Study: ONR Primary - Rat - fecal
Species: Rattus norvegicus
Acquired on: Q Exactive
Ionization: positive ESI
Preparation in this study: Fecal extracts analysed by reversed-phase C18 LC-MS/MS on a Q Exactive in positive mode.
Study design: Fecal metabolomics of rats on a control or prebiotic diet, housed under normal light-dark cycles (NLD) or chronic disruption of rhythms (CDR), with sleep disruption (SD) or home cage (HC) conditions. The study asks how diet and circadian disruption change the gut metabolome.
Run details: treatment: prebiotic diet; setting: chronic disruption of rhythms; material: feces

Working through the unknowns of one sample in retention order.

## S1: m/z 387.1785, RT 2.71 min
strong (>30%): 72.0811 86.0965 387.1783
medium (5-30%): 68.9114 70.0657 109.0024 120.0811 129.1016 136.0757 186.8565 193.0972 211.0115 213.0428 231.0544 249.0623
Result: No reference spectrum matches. Formula: undetermined. By mass alone: 136.0757 C8H10NO+, 120.0811 C8H10N+, 86.0965 C5H12N+, 72.0811 C4H10N+, 70.0657 C4H8N+.

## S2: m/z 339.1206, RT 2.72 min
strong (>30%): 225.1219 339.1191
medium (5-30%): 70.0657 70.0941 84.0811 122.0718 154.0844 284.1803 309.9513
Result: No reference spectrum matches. Formula: undetermined. By mass alone: 122.0718 C6H8N3+, 84.0811 C5H10N+, 70.0657 C4H8N+.

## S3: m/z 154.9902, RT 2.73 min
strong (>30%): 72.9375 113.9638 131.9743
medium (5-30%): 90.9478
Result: Reads as inorganic or metal-containing ion.

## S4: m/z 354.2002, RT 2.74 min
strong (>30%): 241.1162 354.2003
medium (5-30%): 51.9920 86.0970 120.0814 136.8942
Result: Likely formula C15H29N3O5 ([M+Na]+, ion C15H29N3NaO5+).
Peak assignments: 86.0970 C5H12N+ | 120.0814 C8H10N+ | 241.1162 C9H18N2NaO4+ | 354.2003 C15H29N3NaO5+ precursor

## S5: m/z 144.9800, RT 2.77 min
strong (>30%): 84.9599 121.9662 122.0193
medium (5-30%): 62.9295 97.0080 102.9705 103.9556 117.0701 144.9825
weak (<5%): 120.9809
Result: Reads as inorganic or metal-containing ion.

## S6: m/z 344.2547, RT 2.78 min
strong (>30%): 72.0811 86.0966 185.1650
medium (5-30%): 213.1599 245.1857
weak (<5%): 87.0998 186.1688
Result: Tentatively Val-Leu-Ile, CCC(C)C(NC(=O)C(CC(C)C)NC(=O)C(N)C(C)C)C(=O)O or a related isomer (C17H33N3O4, [M+H]+). Class: Polypeptides.
Chance of each structure for C17H33N3O4 [M+H]+: Val-Ile-Ile, CCC(C)C(NC(=O)C(NC(=O)C(N)C(C)C)C(C)CC)C(=O)O 0.06 | Val-Ile-Leu, CCC(C)C(NC(=O)C(N)C(C)C)C(=O)NC(CC(C)C)C(=O)O 0.04 | Val-Leu-Ile, CCC(C)C(NC(=O)C(CC(C)C)NC(=O)C(N)C(C)C)C(=O)O 0.03 | not listed 0.87
Peak assignments: 72.0811 C4H10N+ | 86.0966 C5H12N+ | 185.1650 C10H21N2O+ | 213.1599 C11H21N2O2+ | 245.1857 C12H25N2O3+

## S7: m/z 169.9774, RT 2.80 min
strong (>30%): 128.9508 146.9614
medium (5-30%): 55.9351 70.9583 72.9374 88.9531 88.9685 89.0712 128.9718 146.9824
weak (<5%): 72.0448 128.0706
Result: Reads as inorganic or metal-containing ion.

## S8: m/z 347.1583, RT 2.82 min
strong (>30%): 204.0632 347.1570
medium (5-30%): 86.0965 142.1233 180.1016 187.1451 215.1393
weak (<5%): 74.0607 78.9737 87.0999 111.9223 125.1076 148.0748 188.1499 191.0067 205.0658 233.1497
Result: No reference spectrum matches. Formula: undetermined. By mass alone: 142.1233 C8H16NO+, 125.1076 C7H13N2+, 86.0965 C5H12N+, 74.0607 C3H8NO+.

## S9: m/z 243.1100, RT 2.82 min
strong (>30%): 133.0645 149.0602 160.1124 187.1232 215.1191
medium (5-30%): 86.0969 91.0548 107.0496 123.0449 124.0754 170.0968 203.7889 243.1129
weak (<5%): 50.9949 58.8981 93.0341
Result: Likely formula C14H14N2O2 ([M+H]+, ion C14H15N2O2+).
Peak assignments: 91.0548 C7H7+ | 93.0341 C6H5O+ | 107.0496 C7H7O+ | 123.0449 C7H7O2+ | 124.0754 C7H10NO+ | 133.0645 C9H9O+ | 149.0602 C9H9O2+ | 160.1124 C11H14N+ | 170.0968 C12H12N+ | 187.1232 C12H15N2+ | 215.1191 C13H15N2O+ | 243.1129 C14H15N2O2+ precursor

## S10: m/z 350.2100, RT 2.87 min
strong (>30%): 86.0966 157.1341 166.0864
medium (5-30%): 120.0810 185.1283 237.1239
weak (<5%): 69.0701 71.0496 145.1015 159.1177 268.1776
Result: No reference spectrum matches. Formula: undetermined. By mass alone: 157.1341 C8H17N2O+, 120.0810 C8H10N+, 86.0966 C5H12N+.

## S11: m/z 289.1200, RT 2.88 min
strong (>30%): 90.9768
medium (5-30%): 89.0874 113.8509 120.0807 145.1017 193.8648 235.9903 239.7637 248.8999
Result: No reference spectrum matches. Formula: undetermined. By mass alone: 145.1017 C11H13+, 120.0807 C8H10N+.

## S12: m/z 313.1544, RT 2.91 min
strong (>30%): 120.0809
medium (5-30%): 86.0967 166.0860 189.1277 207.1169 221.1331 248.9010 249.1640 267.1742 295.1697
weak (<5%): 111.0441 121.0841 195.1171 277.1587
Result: Likely Phe-Phe, NC(Cc1ccccc1)C(=O)NC(Cc1ccccc1)C(=O)O or a close isomer (C18H20N2O3, [M+H]+). Class: Carboxylic acids and derivatives.
Chance of each structure for C18H20N2O3 [M+H]+: Phe-Phe, NC(Cc1ccccc1)C(=O)NC(Cc1ccccc1)C(=O)O 0.84 | not listed 0.16
Peak assignments: 86.0967 C5H12N+ | 120.0809 C8H10N+ | 166.0860 C9H12NO2+ | 189.1277 C13H17O+ | 207.1169 C16H15+ | 221.1331 C17H17+

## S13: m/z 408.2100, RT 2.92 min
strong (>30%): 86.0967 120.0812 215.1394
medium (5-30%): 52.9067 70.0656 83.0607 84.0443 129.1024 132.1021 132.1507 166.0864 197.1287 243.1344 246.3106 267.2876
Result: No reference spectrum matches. Formula: undetermined. By mass alone: 132.1021 C6H14NO2+, 129.1024 C6H13N2O+, 120.0812 C8H10N+, 86.0967 C5H12N+, 84.0443 C4H6NO+, 83.0607 C4H7N2+, 70.0656 C4H8N+.

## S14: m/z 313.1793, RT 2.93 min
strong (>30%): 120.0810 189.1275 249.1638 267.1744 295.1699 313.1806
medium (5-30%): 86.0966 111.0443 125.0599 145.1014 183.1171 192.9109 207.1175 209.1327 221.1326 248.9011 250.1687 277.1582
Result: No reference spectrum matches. Formula: undetermined. Neutral losses: H2O to 295.1699, CH2O2 to 267.1744, CH2O2 + H2O to 249.1638. By mass alone: 145.1014 C11H13+, 125.0599 C7H9O2+, 120.0810 C8H10N+, 111.0443 C6H7O2+, 86.0966 C5H12N+.

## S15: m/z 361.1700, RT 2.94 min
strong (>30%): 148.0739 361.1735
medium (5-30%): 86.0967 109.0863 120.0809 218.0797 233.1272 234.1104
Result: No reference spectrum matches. Formula: undetermined. By mass alone: 120.0809 C8H10N+, 86.0967 C5H12N+.

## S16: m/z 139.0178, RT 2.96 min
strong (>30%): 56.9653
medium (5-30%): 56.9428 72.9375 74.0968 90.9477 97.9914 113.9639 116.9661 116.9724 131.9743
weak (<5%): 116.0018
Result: Reads as inorganic or metal-containing ion.

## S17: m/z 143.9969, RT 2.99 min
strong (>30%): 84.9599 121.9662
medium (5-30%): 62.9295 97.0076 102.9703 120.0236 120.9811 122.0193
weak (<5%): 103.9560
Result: Reads as inorganic or metal-containing ion. This scan alone may not settle the call.

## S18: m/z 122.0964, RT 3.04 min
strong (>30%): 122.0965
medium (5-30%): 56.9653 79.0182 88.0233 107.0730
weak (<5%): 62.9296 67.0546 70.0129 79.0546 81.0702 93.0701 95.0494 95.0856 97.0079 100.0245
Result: Likely formula C8H11N ([M+H]+, ion C8H12N+).

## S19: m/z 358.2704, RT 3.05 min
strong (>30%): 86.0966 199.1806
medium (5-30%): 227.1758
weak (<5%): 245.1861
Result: Likely formula C18H35N3O4 ([M+H]+, ion C18H36N3O4+).
Chance of each structure for C18H35N3O4 [M+H]+: Leu-leu-leu, CC(C)CC(N)C(=O)NC(CC(C)C)C(=O)NC(CC(C)C)C(=O)O 0.15 | Ile-Ile-Ile, CCC(C)C(N)C(=O)NC(C(=O)NC(C(=O)O)C(C)CC)C(C)CC 0.04 | not listed 0.81
Peak assignments: 86.0966 C5H12N+ | 199.1806 C11H23N2O+ | 227.1758 C12H23N2O2+ | 245.1861 C12H25N2O3+

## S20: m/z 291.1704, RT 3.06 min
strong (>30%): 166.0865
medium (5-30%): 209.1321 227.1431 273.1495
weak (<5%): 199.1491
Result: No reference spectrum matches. Formula candidates: C16H23N2O3+, score 0.57. If right, neutral C16H22N2O3, [M+H]+.

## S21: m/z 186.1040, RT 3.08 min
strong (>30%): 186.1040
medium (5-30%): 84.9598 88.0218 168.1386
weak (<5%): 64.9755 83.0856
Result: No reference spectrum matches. Formula: undetermined. By mass alone: 83.0856 C6H11+.

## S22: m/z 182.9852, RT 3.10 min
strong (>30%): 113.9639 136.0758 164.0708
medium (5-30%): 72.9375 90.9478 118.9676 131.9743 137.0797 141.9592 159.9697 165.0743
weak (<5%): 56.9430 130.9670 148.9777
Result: Reads as iron adduct ion (FeC5H7N2O2+). This scan alone may not settle the call.

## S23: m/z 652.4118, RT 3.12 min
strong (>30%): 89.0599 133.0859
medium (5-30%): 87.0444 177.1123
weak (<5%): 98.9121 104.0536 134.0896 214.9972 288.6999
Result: [M+NH4]+ of C28H58O15, probably HO-PEG14-OH, OCCOCCOCCOCCOCCOCCOCCOCCOCCOCCOCCOCCOCCOCCO. Class: Organooxygen compounds.
Chance of each structure for C28H58O15 [M+NH4]+: HO-PEG14-OH, OCCOCCOCCOCCOCCOCCOCCOCCOCCOCCOCCOCCOCCOCCO 0.85 | not listed 0.15
Peak assignments: 87.0444 C4H7O2+ | 89.0599 C4H9O2+ (piece *CCOCCO) | 133.0859 C6H13O3+ (piece *CCOCCOCCO) | 177.1123 C8H17O4+ (piece *CCOCCOCCOCCO)

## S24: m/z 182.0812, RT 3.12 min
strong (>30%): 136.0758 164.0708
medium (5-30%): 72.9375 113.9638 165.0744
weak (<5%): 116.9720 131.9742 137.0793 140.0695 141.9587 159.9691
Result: Likely formula C9H11NO3 ([M+H]+, ion C9H12NO3+).
Chance of each structure for C9H11NO3 [M+H]+: Tyrosine, NC(Cc1ccc(O)cc1)C(=O)O 0.13 | not listed 0.87
Peak assignments: 136.0758 C8H10NO+ | 164.0708 C9H10NO2+

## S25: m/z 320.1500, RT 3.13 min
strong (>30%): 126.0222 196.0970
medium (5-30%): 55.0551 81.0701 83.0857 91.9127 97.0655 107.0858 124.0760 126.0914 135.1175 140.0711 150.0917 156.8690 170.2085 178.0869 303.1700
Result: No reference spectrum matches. Formula: undetermined. By mass alone: 150.0917 C9H12NO+, 140.0711 C7H10NO2+, 135.1175 C10H15+, 126.0914 C7H12NO+, 124.0760 C7H10NO+, 107.0858 C8H11+, 97.0655 C6H9O+, 83.0857 C6H11+, 81.0701 C6H9+.
